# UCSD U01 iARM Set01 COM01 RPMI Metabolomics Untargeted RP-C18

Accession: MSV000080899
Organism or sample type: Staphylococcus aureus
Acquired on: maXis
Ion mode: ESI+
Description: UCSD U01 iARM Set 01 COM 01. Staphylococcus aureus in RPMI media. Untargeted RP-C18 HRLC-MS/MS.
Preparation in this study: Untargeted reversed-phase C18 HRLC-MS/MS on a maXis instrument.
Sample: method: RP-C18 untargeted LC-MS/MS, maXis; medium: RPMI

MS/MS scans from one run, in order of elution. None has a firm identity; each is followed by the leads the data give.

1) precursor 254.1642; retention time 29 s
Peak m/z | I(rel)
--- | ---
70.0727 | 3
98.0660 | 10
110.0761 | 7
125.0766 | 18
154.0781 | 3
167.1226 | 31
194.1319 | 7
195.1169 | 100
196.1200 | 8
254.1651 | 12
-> Best ion formula, uncertain: C11H20N5O2+. This scan alone may not settle the call. Some main peaks are unassigned, so the spectrum may be mixed.

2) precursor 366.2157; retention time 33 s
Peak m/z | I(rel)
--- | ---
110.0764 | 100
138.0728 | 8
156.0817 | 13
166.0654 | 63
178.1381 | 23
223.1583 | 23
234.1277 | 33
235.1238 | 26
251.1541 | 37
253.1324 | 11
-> Likely formula C17H27N5O4 ([M+H]+, ion C17H28N5O4+). This scan alone may not settle the call. Estimated probability 0.88.
Possible structures for C17H27N5O4 [M+H]+ (probability): CC(C)CC(N)C(=O)NC(Cc1cnc[nH]1)C(=O)N1CCCC1C(=O)O (38%) | CCC(C)C(N)C(=O)NC(Cc1cnc[nH]1)C(=O)N1CCCC1C(=O)O (9%) | other (53%)
Assigned peaks: 156.0817: C11H10N+ | 166.0654: C12H8N+ | 235.1238: C16H15N2+

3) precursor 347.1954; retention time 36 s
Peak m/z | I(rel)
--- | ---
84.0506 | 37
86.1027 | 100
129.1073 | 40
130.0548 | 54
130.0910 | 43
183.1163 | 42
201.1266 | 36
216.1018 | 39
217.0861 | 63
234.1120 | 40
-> Best ion formula, uncertain: C14H27N4O6+. This scan alone may not settle the call. Some main peaks are unassigned, so the spectrum may be mixed.

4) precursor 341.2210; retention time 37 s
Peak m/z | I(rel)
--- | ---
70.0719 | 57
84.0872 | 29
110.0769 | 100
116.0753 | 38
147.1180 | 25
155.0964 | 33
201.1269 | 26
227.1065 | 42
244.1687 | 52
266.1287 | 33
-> Probably not a sample metabolite as such: calcium adduct ion, CaC15H36NO3Na+. Estimated probability 0.53.

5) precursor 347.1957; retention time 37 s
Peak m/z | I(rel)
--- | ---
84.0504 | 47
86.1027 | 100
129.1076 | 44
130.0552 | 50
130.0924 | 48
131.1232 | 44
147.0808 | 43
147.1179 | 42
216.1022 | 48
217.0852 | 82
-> Likely formula C14H26N4O6 ([M+H]+, ion C14H27N4O6+). Some main peaks are unassigned, so the spectrum may be mixed.

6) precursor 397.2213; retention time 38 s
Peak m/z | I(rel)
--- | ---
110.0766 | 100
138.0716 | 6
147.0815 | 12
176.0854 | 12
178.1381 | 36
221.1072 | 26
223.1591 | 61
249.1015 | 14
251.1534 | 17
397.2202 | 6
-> Best ion formula, uncertain: C17H29N6O5+.

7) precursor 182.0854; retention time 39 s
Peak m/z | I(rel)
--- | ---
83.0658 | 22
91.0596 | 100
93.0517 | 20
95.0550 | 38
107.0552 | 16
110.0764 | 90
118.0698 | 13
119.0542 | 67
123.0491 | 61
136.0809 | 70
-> Losses from the precursor: CH2O2 to 136.0809, CH2O2 + H2O to 118.0698.

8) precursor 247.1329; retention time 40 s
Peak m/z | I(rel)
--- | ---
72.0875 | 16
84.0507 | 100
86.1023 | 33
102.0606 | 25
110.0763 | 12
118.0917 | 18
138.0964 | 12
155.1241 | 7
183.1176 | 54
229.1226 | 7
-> Best ion formula, uncertain: C15H19O3+. This spectrum alone may not be enough to confirm it. Some main peaks are unassigned, so the spectrum may be mixed.

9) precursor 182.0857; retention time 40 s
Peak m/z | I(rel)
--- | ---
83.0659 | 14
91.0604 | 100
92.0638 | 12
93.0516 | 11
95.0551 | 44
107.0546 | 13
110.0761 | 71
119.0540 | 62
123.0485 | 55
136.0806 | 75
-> Losses from the precursor: CH2O2 to 136.0806, C2H5NO2 to 107.0546.

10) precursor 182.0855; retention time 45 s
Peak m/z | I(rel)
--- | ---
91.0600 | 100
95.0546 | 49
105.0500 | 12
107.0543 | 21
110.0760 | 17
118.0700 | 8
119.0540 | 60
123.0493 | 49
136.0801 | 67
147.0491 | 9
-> Losses from the precursor: CH2O2 to 136.0801, C2H5NO2 to 107.0543.

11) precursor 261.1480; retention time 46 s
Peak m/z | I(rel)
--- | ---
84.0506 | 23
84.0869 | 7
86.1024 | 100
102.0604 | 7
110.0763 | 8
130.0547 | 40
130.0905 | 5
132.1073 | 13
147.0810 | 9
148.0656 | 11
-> Best ion formula, uncertain: C11H21N2O5+. This spectrum alone may not be enough to confirm it. Some main peaks are unassigned, so the spectrum may be mixed.

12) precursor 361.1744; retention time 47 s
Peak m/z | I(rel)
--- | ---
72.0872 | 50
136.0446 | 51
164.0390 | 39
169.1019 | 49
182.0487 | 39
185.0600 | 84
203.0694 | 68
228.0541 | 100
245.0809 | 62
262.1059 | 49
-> Best ion formula, uncertain: C14H25N4O7+. Estimated probability 0.54.
Possible structures for C14H24N4O7 [M+H]+ (probability): Val-Asn-Glu, CC(C)C(N)C(=O)NC(CC(N)=O)C(=O)NC(CCC(=O)O)C(=O)O (28%) | other (72%)
Assigned peaks: 185.0600: C12H9O2+ | 203.0694: C12H11O3+

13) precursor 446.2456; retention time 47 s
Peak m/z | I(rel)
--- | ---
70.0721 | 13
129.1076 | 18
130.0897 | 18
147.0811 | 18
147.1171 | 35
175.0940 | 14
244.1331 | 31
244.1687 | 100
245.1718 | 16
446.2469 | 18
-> Likely formula C19H35N5O5S ([M+H]+, ion C19H36N5O5S+). Likely class: Polypeptides. This scan alone may not settle the call. Estimated probability 0.87.
Possible structures for C19H35N5O5S [M+H]+ (probability): CSCCC(N)C(=O)NC(C)C(=O)N1CCCC1C(=O)NC(CCCCN)C(=O)O (in silico) (17%) | other (83%)
Assigned peaks: 147.0811: C10H11O+ | 147.1171: C11H15+ | 244.1331: C15H18NO2+ | 244.1687: C16H22NO+ | 446.2469: precursor

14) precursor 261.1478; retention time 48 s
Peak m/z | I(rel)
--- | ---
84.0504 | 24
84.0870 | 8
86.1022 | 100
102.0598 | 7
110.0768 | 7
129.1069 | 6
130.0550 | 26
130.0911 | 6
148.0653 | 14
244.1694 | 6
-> Best ion formula, uncertain: C11H21N2O5+. This spectrum alone may not be enough to confirm it. Some main peaks are unassigned, so the spectrum may be mixed.

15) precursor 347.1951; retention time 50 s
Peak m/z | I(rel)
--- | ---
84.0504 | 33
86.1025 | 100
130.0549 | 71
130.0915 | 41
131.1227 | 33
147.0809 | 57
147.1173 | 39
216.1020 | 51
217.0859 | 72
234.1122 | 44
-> Likely formula C14H26N4O6 ([M+H]+, ion C14H27N4O6+). Some main peaks are unassigned, so the spectrum may be mixed.

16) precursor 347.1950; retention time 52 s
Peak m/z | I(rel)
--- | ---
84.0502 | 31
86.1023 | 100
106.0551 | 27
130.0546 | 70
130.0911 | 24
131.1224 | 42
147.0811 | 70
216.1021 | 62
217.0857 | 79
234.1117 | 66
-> Likely formula C14H26N4O6 ([M+H]+, ion C14H27N4O6+). Estimated probability 0.78.
Assigned peaks: 147.0811: C10H11O+ | 216.1021: C13H14NO2+ | 234.1117: C13H16NO3+

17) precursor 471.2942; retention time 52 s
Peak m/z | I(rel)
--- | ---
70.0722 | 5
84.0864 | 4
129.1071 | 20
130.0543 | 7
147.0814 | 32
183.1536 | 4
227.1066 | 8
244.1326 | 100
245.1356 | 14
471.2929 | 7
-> Likely formula C21H38N6O6 ([M+H]+, ion C21H39N6O6+). Estimated probability 0.80.
Possible structures for C21H38N6O6 [M+H]+ (probability): CC(C)C(NC(=O)C(N)CCCCN)C(=O)N1CCCC1C(=O)NC(CCC(N)=O)C(=O)O (in silico) (18%) | other (82%)
Assigned peaks: 147.0814: C10H11O+ | 244.1326: C15H18NO2+ | 471.2929: precursor

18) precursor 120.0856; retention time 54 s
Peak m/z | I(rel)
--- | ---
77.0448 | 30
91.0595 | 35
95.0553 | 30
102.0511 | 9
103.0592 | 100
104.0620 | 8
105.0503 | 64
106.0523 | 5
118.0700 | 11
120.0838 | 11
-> Best ion formula, uncertain: C5H14NS+. This spectrum alone may not be enough to confirm it. Some main peaks are unassigned, so the spectrum may be mixed.

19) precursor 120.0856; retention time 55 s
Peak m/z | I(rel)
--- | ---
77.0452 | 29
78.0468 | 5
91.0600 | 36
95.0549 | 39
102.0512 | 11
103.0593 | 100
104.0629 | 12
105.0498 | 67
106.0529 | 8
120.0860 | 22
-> Best ion formula, uncertain: C5H14NS+. This spectrum alone may not be enough to confirm it. Some main peaks are unassigned, so the spectrum may be mixed.

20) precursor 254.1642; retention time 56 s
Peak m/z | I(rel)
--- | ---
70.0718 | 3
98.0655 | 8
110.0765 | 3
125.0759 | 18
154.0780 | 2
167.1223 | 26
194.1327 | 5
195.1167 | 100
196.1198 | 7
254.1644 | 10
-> Best ion formula, uncertain: C11H20N5O2+. This scan alone may not settle the call. Some main peaks are unassigned, so the spectrum may be mixed.

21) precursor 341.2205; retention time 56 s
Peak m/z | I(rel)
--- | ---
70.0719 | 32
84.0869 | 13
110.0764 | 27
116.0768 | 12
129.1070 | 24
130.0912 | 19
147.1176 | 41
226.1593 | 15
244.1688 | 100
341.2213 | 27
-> Likely prolylprolyllysine, NCCCCC(NC(=O)C1CCCN1C(=O)C1CCCN1)C(=O)O or a close isomer (C16H28N4O4, [M+H]+).

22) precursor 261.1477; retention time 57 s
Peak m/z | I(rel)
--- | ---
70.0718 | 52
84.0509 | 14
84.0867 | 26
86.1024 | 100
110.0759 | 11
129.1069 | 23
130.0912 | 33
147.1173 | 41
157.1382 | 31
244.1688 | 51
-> Best ion formula, uncertain: C11H21N2O5+. This spectrum alone may not be enough to confirm it. Some main peaks are unassigned, so the spectrum may be mixed.

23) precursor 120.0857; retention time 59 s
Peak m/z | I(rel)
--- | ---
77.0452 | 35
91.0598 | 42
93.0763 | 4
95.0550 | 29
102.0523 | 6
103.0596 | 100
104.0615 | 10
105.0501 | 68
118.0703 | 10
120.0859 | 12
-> Best ion formula, uncertain: C5H14NS+. This spectrum alone may not be enough to confirm it. Some main peaks are unassigned, so the spectrum may be mixed.

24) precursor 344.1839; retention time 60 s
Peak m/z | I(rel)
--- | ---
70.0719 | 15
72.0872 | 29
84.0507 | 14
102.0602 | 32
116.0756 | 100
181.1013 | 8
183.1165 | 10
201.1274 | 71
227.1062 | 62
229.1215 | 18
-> Best ion formula, uncertain: C15H26N3O6+. Some main peaks are unassigned, so the spectrum may be mixed.

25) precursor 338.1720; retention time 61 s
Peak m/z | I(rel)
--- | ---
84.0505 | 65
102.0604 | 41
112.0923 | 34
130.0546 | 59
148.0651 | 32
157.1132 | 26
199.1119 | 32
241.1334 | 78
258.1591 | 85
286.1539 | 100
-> Best ion formula, uncertain: C16H24N3O5+. This spectrum alone may not be enough to confirm it.

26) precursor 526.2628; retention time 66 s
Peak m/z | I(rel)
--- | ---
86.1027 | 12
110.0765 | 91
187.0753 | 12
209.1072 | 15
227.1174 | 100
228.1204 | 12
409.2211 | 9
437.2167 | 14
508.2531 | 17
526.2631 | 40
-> [M+H]+ of C22H35N7O8; a weak lead is CC(C)CC(NC(=O)CNC(=O)C(N)CCC(=O)O)C(=O)NC(Cc1cnc[nH]1)C(=O)NC(C)C(=O)O or something close to it. Likely class: Polypeptides. This scan alone may not settle the call. Estimated probability 0.51.
Possible structures for C22H35N7O8 [M+H]+ (probability): CC(C)CC(NC(=O)CNC(=O)C(N)CCC(=O)O)C(=O)NC(Cc1cnc[nH]1)C(=O)NC(C)C(=O)O (22%) | CCC(C)C(NC(=O)CNC(=O)C(N)CCC(=O)O)C(=O)NC(Cc1cnc[nH]1)C(=O)NC(C)C(=O)O (in silico) (3%) | other (75%)
Assigned peaks: 187.0753: C12H11O2+ | 209.1072: C14H13N2+ | 227.1174: C14H15N2O+ | 409.2211: C18H29N6O5+ | 437.2167: C19H29N6O6+ | 508.2531: C22H34N7O7+ | 526.2631: precursor

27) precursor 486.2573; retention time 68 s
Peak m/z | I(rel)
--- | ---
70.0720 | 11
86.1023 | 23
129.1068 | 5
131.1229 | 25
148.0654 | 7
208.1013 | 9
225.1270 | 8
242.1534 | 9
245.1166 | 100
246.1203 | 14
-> Best ion formula, uncertain: C21H36N5O8+. Estimated probability 0.54.
Assigned peaks: 225.1270: C16H17O+ | 242.1534: C16H20NO+ | 245.1166: C15H17O3+

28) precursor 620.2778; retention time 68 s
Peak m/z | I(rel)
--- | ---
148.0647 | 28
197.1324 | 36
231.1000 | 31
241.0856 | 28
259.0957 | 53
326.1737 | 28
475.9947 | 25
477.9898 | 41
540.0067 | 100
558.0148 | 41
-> Likely formula C25H41N5O13 ([M+H]+, ion C25H42N5O13+). Likely class: Polypeptides. Estimated probability 0.97.
Assigned peaks: 197.1324: C15H17+ | 241.0856: C15H13O3+

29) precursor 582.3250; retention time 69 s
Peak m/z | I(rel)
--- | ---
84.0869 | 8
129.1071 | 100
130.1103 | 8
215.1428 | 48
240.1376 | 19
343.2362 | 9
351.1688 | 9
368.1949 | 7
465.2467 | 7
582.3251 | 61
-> Likely formula C26H43N7O8 ([M+H]+, ion C26H44N7O8+).

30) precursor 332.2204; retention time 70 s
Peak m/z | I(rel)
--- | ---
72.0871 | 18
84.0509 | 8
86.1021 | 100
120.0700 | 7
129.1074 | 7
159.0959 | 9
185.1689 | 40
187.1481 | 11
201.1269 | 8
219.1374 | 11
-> Best ion formula, uncertain: C15H30N3O5+. Some main peaks are unassigned, so the spectrum may be mixed.

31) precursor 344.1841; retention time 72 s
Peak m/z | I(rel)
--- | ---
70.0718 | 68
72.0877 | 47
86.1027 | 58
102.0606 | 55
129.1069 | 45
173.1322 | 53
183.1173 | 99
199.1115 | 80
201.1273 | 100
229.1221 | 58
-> Best ion formula, uncertain: C15H26N3O6+. This spectrum alone may not be enough to confirm it. Some main peaks are unassigned, so the spectrum may be mixed.

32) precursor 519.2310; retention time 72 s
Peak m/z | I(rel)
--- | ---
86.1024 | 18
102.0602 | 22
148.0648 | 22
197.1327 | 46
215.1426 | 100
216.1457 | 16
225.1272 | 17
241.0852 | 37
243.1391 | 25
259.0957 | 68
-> Likely formula C21H34N4O11 ([M+H]+, ion C21H35N4O11+). Likely class: Polypeptides. This scan alone may not settle the call. Estimated probability 0.93.
Possible structures for C21H34N4O11 [M+H]+ (probability): CC(C)CC(NC(=O)C(N)CCC(=O)O)C(=O)NC(CCC(=O)O)C(=O)NC(CCC(=O)O)C(=O)O (in silico) (13%) | other (87%)
Assigned peaks: 197.1327: C15H17+ | 215.1426: C15H19O+ | 225.1272: C16H17O+ | 241.0852: C15H13O3+ | 243.1391: C16H19O2+

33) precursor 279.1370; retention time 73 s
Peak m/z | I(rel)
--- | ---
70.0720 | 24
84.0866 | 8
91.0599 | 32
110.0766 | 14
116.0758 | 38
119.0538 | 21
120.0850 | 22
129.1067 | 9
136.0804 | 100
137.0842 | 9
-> The ion is C14H19N2O4+. This scan alone may not settle the call. Some main peaks are unassigned, so the spectrum may be mixed.

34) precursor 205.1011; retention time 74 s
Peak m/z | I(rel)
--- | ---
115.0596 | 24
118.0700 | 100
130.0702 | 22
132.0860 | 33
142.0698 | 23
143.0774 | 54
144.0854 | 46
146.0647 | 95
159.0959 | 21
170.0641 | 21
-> Losses from the precursor: H2O + NH3 to 170.0641, CH2O2 to 159.0959, C2H5NO2 to 130.0702. Formula candidates: C8H17N2O2S+, score 0.89. Top candidate: [M+H]+ of C8H16N2O2S. If C8H17N2O2S+: fragment formulas: 170.0641 C8H12NOS+, 159.0959 C7H15N2S+, 146.0647 C6H12NOS+, 144.0854 C7H14NS+, 142.0698 C7H12NS+, 132.0860 C6H14NS+, 130.0702 C6H12NS+, 118.0700 C5H12NS+.
